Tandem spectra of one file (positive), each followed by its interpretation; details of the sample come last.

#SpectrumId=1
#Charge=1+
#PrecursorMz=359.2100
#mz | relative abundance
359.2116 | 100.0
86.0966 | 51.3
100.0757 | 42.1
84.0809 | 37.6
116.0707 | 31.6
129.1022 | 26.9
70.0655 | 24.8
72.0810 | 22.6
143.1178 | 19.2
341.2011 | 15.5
Tentative composition C16H31N4O3S+. Confidence 0.64. Retention 1.5 min.
Assigned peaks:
  70.0655 = C4H8N+
  72.0810 = C4H10N+
  84.0809 = C5H10N+
  86.0966 = C5H12N+
  100.0757 = C5H10NO+
  116.0707 = C5H10NO2+
  129.1022 = C6H13N2O+
  143.1178 = C7H15N2O+
  341.2011 = C16H29N4O2S+ loss of H2O
  359.2116 = C16H31N4O3S+ precursor

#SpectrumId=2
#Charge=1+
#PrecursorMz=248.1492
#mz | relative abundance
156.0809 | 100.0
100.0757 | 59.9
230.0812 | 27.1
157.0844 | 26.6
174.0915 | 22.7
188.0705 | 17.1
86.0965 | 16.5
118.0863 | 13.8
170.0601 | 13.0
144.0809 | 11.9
Tentative composition C11H22NO5+. Retention 1.6 min.

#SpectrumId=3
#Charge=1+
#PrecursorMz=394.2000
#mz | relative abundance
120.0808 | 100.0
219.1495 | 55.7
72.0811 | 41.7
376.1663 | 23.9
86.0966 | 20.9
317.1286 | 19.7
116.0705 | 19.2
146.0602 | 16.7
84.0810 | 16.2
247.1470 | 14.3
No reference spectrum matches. Formula: undetermined. Fragments with one fitting formula: 120.0808 C8H10N+, 116.0705 C5H10NO2+, 86.0966 C5H12N+, 84.0810 C5H10N+, 72.0811 C4H10N+. Possible markers: 120.0808 (phenylalanine immonium), 86.0966 (leucine or isoleucine immonium), 84.0810 (lysine or pipecolate immonium). Retention 1.5 min.

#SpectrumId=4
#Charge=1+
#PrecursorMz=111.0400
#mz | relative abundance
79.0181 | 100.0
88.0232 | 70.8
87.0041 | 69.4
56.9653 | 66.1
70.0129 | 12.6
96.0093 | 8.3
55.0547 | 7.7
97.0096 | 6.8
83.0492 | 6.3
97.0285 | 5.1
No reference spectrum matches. Formula: undetermined. Retention 1.6 min.

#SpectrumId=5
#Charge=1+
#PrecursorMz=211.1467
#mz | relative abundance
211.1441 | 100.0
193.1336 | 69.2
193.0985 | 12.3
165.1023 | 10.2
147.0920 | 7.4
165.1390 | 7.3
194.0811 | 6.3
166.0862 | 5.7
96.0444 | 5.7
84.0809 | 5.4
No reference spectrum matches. Formula: undetermined. Retention 1.6 min.

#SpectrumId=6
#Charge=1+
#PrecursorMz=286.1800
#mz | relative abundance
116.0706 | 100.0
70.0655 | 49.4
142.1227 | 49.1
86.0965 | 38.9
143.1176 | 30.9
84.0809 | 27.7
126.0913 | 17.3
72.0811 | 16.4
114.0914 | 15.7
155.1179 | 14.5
Tentative composition C18H24NO2+. This scan alone may not settle the call. Confidence 0.67. Retention 1.5 min.
Assigned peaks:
  70.0655 = C4H8N+
  72.0811 = C4H10N+
  84.0809 = C5H10N+
  86.0965 = C5H12N+
  114.0914 = C6H12NO+ loss of C12H12O
  116.0706 = C5H10NO2+ loss of C13H14
  126.0913 = C7H12NO+ loss of C11H12O
  142.1227 = C8H16NO+ loss of C10H8O

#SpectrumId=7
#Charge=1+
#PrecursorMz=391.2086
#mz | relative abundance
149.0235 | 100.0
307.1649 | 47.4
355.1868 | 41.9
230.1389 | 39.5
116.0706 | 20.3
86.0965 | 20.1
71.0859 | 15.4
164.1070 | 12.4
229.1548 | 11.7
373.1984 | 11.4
Tentative composition C17H31N2O8+. This spectrum alone may not be enough to confirm it. Confidence 0.61. Retention 1.4 min.
Assigned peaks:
  71.0859 = C5H11+
  86.0965 = C5H12N+
  116.0706 = C5H10NO2+
  149.0235 = C8H5O3+
  164.1070 = C10H14NO+
  229.1548 = C11H21N2O3+ loss of C6H10O5
  230.1389 = C11H20NO4+ loss of C6H11NO4
  307.1649 = C16H23N2O4+ loss of CH8O4
  355.1868 = C17H27N2O6+ loss of 2 H2O
  373.1984 = C17H29N2O7+ loss of H2O

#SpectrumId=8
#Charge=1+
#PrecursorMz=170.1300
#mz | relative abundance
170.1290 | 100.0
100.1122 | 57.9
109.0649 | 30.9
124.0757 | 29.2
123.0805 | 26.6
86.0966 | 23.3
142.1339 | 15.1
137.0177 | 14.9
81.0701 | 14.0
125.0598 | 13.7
Ion C8H16N3O+, likely [M+H]+ of C8H15N3O; structure open. Confidence 0.79. Retention 1.4 min.
Assigned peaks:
  81.0701 = C6H9+ loss of C2H7N3O
  86.0966 = C5H12N+ loss of C3H4N2O
  100.1122 = C6H14N+ loss of C2H2N2O
  109.0649 = C7H9O+ loss of CH7N3
  124.0757 = C7H10NO+ loss of CH6N2
  142.1339 = C7H16N3+ loss of CO
  170.1290 = C8H16N3O+ precursor

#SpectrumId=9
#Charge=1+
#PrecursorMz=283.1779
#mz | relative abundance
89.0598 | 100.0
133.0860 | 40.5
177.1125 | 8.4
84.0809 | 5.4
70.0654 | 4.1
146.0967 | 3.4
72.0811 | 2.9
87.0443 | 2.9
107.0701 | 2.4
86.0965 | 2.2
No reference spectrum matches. Formula: undetermined. Fragments with one fitting formula: 89.0598 C4H9O2+, 84.0809 C5H10N+. Possible markers: 89.0598 (polyethylene glycol unit). Retention 1.4 min.

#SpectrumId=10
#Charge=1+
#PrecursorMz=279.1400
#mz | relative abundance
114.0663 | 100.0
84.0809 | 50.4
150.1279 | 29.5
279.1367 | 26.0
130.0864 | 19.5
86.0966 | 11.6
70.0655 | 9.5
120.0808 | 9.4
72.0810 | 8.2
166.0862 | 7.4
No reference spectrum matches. Formula: undetermined. Fragments with one fitting formula: 72.0810 C4H10N+, 70.0655 C4H8N+. Retention 1.7 min.

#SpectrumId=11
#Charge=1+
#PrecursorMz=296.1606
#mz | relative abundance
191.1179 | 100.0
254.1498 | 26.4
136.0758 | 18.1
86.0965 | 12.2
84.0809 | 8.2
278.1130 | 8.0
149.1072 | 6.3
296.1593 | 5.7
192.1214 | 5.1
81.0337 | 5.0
Tentative composition C14H22N3O4+. Confidence 0.85. Retention 1.5 min.
Assigned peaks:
  81.0337 = C5H5O+
  84.0809 = C5H10N+
  86.0965 = C5H12N+
  136.0758 = C8H10NO+ loss of C6H12N2O3
  149.1072 = C9H13N2+ loss of C5H9NO4
  191.1179 = C11H15N2O+ loss of C3H7NO3
  254.1498 = C12H20N3O3+ loss of C2H2O
  296.1593 = C14H22N3O4+ precursor

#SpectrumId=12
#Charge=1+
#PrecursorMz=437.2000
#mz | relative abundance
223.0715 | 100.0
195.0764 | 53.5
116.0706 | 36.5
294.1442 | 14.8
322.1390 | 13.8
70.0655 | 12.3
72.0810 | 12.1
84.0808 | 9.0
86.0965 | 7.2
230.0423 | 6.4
Tentative composition C20H29N4O7+. Confidence 0.58. Retention 1.6 min.
Assigned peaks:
  70.0655 = C4H8N+
  72.0810 = C4H10N+
  84.0808 = C5H10N+
  86.0965 = C5H12N+
  116.0706 = C5H10NO2+
  195.0764 = C9H11N2O3+
  223.0715 = C10H11N2O4+
  294.1442 = C14H20N3O4+ loss of C6H9NO3
  322.1390 = C15H20N3O5+ loss of C5H9NO2

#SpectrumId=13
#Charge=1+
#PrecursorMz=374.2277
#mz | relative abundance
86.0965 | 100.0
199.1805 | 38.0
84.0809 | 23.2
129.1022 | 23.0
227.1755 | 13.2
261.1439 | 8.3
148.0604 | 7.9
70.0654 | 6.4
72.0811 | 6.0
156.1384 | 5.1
Tentatively Ile-Ile-Glu, CCC(C)C(N)C(=O)NC(C(=O)NC(CCC(=O)O)C(=O)O)C(C)CC or a related isomer (C17H31N3O6, [M+H]+). Confidence 0.51. Retention 1.5 min.
Ranked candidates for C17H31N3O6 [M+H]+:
  Ile-Ile-Glu, CCC(C)C(N)C(=O)NC(C(=O)NC(CCC(=O)O)C(=O)O)C(C)CC 16%
  Leu-Leu-Glu, CC(C)CC(N)C(=O)NC(CC(C)C)C(=O)NC(CCC(=O)O)C(=O)O 10%
  Ile-Leu-Glu, CCC(C)C(N)C(=O)NC(CC(C)C)C(=O)NC(CCC(=O)O)C(=O)O 7%
  Leu-Ile-Glu, CCC(C)C(NC(=O)C(N)CC(C)C)C(=O)NC(CCC(=O)O)C(=O)O 5%
  not listed 62%
Assigned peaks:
  70.0654 = C4H8N+
  72.0811 = C4H10N+
  84.0809 = C5H10N+
  86.0965 = C5H12N+
  129.1022 = C6H13N2O+
  148.0604 = C5H10NO4+
  156.1384 = C9H18NO+
  199.1805 = C11H23N2O+ loss of C6H9NO5
  227.1755 = C12H23N2O2+ loss of C5H9NO4
  261.1439 = C11H21N2O5+ loss of C6H11NO

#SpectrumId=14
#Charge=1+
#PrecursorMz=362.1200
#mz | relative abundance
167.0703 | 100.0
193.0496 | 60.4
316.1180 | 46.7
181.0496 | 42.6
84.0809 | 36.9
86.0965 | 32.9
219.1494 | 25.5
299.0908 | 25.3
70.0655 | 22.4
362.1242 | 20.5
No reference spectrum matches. Candidate ion formulas, none certain: C11H25NO10P+, score 0.24. Fragments with one fitting formula: 86.0965 C5H12N+, 84.0809 C5H10N+, 70.0655 C4H8N+. Possible markers: 86.0965 (leucine or isoleucine immonium), 84.0809 (lysine or pipecolate immonium), 70.0655 (proline immonium). Retention 1.6 min.

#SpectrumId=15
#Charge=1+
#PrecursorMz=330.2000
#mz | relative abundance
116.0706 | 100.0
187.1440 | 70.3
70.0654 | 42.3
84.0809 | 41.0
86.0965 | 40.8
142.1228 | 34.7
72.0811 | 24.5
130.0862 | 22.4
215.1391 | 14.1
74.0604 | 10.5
Ion C15H28N3O5+, likely [M+H]+ of C15H27N3O5; structure open. Confidence 0.95. Retention 1.5 min.
Ranked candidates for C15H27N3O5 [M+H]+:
  Thr-Ile-Pro, CCC(C)C(NC(=O)C(N)C(C)O)C(=O)N1CCCC1C(=O)O 17%
  Thr-Leu-Pro, CC(C)CC(NC(=O)C(N)C(C)O)C(=O)N1CCCC1C(=O)O 9%
  not listed 74%
Assigned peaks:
  70.0654 = C4H8N+
  72.0811 = C4H10N+
  74.0604 = C3H8NO+
  84.0809 = C5H10N+
  86.0965 = C5H12N+
  116.0706 = C5H10NO2+
  130.0862 = C6H12NO2+
  142.1228 = C8H16NO+ loss of C7H12N2O4
  187.1440 = C9H19N2O2+ loss of C6H9NO3
  215.1391 = C10H19N2O3+ loss of C5H9NO2

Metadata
Organism: Homo sapiens
MS platform: Q Exactive
Preparation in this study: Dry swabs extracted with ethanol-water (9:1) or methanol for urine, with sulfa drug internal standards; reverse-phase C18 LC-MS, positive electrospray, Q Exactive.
Extract: ethanol-water (9:1)
Method: C18 positive ESI, Q Exactive
Clinical group: healthy
Material: feces
Project: Amerindians UrbanizationGradient
Tags: feces, urine, skin, urban
